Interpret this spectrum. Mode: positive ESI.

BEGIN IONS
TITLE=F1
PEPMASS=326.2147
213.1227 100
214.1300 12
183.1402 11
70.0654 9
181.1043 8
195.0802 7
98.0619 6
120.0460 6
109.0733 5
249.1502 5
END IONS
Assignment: Best ion formula, uncertain: C21H28NO2+. This scan alone may not settle the call. Much of the strong signal is not assigned to this ion. Retention time: 1.8 min.

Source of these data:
Source: Pseudomonas aeruginosa
MS platform: microTOF LC
Strain: PA14
Extract: ethyl acetate/methanol
Genotype: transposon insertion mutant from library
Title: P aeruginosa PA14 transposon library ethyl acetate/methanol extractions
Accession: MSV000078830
